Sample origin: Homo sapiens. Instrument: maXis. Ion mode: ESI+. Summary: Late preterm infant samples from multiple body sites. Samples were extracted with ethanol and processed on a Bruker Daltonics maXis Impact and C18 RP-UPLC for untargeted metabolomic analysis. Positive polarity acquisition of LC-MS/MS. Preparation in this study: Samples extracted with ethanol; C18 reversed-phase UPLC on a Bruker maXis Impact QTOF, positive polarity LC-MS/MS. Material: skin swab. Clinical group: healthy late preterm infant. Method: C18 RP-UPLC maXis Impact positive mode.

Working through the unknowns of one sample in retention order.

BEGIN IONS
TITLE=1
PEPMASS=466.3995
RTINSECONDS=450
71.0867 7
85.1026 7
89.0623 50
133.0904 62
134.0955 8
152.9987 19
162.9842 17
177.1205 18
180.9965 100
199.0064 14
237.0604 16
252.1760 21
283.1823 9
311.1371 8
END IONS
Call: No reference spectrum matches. No formula scored well. Fragments with one fitting formula: 85.1026 C6H13+, 71.0867 C5H11+.

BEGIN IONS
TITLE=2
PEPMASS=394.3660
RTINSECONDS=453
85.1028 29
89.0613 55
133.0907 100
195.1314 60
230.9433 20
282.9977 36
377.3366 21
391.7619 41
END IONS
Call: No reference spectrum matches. No formula scored well. Mass differences fit NH3 to 377.3366. Fragments with one fitting formula: 89.0613 C4H9O2+, 85.1028 C6H13+. Possible markers: 89.0613 (polyethylene glycol unit).

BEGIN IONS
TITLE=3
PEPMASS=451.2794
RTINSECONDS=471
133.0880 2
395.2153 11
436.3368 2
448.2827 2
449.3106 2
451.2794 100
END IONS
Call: Best ion formula, uncertain: C27H40NaO4+. This ion alone may not settle the call.

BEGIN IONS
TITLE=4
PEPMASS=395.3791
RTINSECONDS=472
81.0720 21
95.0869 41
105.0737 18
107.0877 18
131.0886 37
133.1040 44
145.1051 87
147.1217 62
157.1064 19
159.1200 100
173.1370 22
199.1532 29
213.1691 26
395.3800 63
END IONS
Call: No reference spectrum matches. No formula scored well. Fragments with one fitting formula: 95.0869 C7H11+.

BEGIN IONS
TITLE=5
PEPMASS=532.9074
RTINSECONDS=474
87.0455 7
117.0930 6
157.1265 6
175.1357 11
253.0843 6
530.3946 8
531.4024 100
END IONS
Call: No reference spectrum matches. No formula scored well. Fragments with one fitting formula: 117.0930 C6H13O2+, 87.0455 C4H7O2+.

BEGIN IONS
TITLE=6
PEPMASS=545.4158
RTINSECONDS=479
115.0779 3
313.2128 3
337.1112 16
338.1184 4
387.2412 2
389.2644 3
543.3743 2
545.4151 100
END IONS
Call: Best ion formula, uncertain: C32H58NaO5+. This ion alone may not settle the call.

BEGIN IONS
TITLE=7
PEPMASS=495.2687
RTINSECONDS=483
101.0599 4
133.0864 4
207.0505 5
283.1837 6
383.1478 10
385.1564 8 C22H26O4P+
439.2061 47 C26H32O4P+ (loss of C4H8)
440.2093 11
441.2243 21 C26H34O4P+ (loss of C4H6)
442.2272 4
493.3420 47
495.2714 100 C30H40O4P+ (precursor)
END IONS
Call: Ion C30H40O4P+, likely [M+H]+ of C30H39O4P; structure open. A better scan would help confirm this. Estimated probability 0.71.
Structure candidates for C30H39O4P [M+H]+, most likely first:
  tris(4-tert-butylphenyl) phosphate, CC(C)(C)c1ccc(OP(=O)(Oc2ccc(C(C)(C)C)cc2)Oc2ccc(C(C)(C)C)cc2)cc1, p=29%
  tris[4-(2-methylpropyl)phenyl] phosphate, CC(C)Cc1ccc(OP(=O)(Oc2ccc(CC(C)C)cc2)Oc2ccc(CC(C)C)cc2)cc1, p=9%
  not listed, p=62%

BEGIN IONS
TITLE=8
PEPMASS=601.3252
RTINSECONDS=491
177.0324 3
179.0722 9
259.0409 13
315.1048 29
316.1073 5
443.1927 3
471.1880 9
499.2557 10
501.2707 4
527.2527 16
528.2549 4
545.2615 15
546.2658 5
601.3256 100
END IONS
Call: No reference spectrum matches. Ranked ion formulas (unconfirmed): C30H49O12+ 0.10. Mass differences fit C4H8 to 545.2615.

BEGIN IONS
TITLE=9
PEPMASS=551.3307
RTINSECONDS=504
133.0888 2
338.1156 2 C20H17FNO3+
421.1891 2 C25H26FN2O3+
449.2655 7
450.2635 2
451.2729 4
452.2884 3
477.2536 11 C29H34FN2O3+ (loss of C4H10O)
493.2646 1
495.2713 6 C29H36FN2O4+ (loss of C4H8)
496.2660 2
549.2745 2
549.3198 10
551.3304 100 C33H44FN2O4+ (precursor)
END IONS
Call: Ion C33H44FN2O4+, likely [M+H]+ of C33H43FN2O4; structure open. A better scan would help confirm this. Estimated probability 0.71.
Structure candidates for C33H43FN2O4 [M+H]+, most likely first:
  Cc1nc2c(cc(C3CCC(C)(C)CC3)n2C)c(-c2cc(F)c3c(c2C)CCCO3)c1C(OC(C)(C)C)C(=O)O, p=27%
  not listed, p=73%

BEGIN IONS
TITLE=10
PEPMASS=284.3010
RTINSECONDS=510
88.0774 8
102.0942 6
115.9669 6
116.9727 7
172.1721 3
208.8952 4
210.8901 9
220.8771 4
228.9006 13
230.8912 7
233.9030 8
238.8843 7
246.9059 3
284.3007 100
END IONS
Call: Likely inorganic or metal-containing ion. Estimated probability 0.80.

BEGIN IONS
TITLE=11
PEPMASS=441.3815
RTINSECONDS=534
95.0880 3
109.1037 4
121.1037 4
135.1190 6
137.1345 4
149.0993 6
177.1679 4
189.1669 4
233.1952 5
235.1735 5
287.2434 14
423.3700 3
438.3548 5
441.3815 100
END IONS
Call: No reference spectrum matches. No formula scored well. Mass differences fit H2O to 423.3700. Fragments with one fitting formula: 137.1345 C10H17+, 135.1190 C10H15+.

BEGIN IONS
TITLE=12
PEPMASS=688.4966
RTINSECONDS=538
99.0817 24 C6H11O+
117.0926 85 C6H13O2+
157.1088 22
175.1355 41
233.1788 22
313.2076 33
331.2154 31
389.2607 71
447.3007 100 C23H43O8+
505.3440 70 C26H49O9+
563.3846 63 C29H55O10+
621.4277 42
622.4296 23 C35H60NO8+ (loss of C2H10O2)
679.4695 30
END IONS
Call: Best ion formula, uncertain: C37H70NO10+. This ion alone may not settle the call. Estimated probability 0.57.

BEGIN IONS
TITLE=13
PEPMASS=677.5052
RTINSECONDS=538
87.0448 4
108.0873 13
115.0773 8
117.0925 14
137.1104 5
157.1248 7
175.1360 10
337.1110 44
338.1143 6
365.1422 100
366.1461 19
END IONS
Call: Best ion formula, uncertain: C37H70N2NaO7+. A better scan would help confirm this.

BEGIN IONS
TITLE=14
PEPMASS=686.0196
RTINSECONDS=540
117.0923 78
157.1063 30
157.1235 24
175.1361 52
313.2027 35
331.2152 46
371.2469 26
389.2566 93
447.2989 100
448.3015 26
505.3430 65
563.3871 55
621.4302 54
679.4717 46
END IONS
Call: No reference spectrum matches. No formula scored well.

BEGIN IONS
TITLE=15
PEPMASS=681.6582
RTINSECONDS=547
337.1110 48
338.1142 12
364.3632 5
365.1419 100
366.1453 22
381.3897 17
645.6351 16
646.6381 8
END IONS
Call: Best ion formula, uncertain: C42H85N2O4+. A better scan would help confirm this.

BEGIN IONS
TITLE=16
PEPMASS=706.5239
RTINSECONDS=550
87.0440 24 C4H7O2+
99.0809 18 C6H11O+
108.0866 44
115.0763 30 C6H11O2+
117.0928 60 C6H13O2+
137.1083 24
157.1266 30
166.1305 9
175.1360 54
233.1778 22
365.1413 100
366.1480 22
702.9664 13
703.5506 10
END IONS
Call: Best ion formula, uncertain: C41H73NO6P+. This ion alone may not settle the call. Estimated probability 0.56.

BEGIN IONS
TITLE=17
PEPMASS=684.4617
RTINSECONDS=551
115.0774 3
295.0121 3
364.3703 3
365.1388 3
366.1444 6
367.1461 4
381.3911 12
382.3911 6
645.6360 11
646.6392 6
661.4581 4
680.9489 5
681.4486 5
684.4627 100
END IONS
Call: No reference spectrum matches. No formula scored well. Fragments with one fitting formula: 115.0774 C6H11O2+.

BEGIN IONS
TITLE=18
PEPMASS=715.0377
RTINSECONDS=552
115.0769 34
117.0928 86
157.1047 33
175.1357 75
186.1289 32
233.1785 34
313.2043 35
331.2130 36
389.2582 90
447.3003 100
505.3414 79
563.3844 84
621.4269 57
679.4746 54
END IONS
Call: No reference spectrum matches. No formula scored well. Fragments with one fitting formula: 117.0928 C6H13O2+.

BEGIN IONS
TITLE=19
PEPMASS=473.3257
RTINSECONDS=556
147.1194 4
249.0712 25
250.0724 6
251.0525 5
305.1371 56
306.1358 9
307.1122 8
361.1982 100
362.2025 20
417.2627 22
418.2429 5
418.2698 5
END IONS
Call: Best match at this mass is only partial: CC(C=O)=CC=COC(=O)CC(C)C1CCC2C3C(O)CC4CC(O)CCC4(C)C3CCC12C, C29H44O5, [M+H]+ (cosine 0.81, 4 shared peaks). No formula scored well. Mass differences fit C4H8 to 417.2627.

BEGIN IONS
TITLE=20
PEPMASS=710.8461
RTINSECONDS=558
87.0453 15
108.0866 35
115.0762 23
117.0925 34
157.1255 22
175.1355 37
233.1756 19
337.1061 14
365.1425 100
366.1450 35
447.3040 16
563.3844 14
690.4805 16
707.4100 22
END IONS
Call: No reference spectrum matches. No formula scored well. Fragments with one fitting formula: 87.0453 C4H7O2+.

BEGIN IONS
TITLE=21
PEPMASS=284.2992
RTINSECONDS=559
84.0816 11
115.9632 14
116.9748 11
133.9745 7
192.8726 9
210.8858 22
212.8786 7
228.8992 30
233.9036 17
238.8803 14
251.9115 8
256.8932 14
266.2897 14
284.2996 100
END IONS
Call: Likely inorganic or metal-containing ion. Estimated probability 0.80.

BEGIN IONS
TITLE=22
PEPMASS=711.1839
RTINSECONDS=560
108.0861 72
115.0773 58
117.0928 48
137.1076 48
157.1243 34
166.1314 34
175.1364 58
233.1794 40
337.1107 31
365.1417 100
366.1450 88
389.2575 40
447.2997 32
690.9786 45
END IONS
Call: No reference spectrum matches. No formula scored well. Fragments with one fitting formula: 157.1243 C9H17O2+, 117.0928 C6H13O2+, 115.0773 C6H11O2+.

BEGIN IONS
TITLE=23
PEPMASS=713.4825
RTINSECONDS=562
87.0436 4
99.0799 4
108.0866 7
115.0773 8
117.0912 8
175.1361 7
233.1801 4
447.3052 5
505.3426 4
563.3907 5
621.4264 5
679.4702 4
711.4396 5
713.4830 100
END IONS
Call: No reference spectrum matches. No formula scored well. Fragments with one fitting formula: 115.0773 C6H11O2+, 87.0436 C4H7O2+.

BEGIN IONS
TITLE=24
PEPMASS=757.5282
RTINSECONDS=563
117.0916 2 C6H13O2+
175.1300 1
186.1268 1
233.1794 1
331.2184 1
389.2543 1
447.2945 2
505.3396 1
563.3813 2
621.4247 1
679.4685 1
737.5108 1
757.5280 100 C42H75N2NaO6P+ (precursor)
END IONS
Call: Best ion formula, uncertain: C42H75N2NaO6P+. This ion alone may not settle the call. Estimated probability 0.85.

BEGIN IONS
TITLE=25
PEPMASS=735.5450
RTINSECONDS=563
87.0443 31 C4H7O2+
99.0804 24 C6H11O+
101.0986 11
108.0865 91
115.0755 31 C6H11O2+
117.0917 100 C6H13O2+
137.1084 43
157.1238 36 C9H17O2+
166.1297 25
175.1345 81
233.1787 38
291.2209 19
309.2317 11
367.2737 14
END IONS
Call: Best ion formula, uncertain: C42H76N2O6P+. A better scan would help confirm this. Estimated probability 0.81.

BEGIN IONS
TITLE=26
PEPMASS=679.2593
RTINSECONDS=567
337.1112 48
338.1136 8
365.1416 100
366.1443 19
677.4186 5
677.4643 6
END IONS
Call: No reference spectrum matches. Ranked ion formulas (unconfirmed): C33H43O15+ 0.32; C31H44NaO15+ 0.08.

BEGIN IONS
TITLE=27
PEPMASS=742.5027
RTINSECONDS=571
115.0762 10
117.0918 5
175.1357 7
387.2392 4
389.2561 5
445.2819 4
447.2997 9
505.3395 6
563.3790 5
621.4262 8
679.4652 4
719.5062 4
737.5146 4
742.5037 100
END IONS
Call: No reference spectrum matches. Ranked ion formulas (unconfirmed): C40H73NO9P+ 0.36.

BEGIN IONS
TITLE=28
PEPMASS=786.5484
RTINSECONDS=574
117.0920 1 C6H13O2+
157.1019 1 C12H13+
175.1349 1 C9H19O3+
186.1262 1
233.1768 1 C12H25O4+
313.1989 1
389.2567 2
447.2998 2
505.3444 1
563.3832 1
621.4219 1
679.4698 1
737.5072 1
786.5477 100 C44H78NNaO7P+ (precursor)
END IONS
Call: A weak lead: PC O-36:6, C44H78NO7P, [M+Na]+. This ion alone may not settle the call. Estimated probability 0.69.

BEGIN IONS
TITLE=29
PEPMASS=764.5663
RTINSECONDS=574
87.0439 33 C4H7O2+
99.0813 30 C6H11O+
108.0862 74
115.0760 61 C6H11O2+
117.0918 100 C6H13O2+
137.1081 35
157.1244 46 C9H17O2+
166.1295 27
175.1358 97
195.1536 11
233.1788 48
309.2316 13
367.2714 18
425.3184 14 C25H46O3P+
END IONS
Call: A weak lead: PC O-36:6, C44H78NO7P, [M+H]+. A better scan would help confirm this. Estimated probability 0.59.
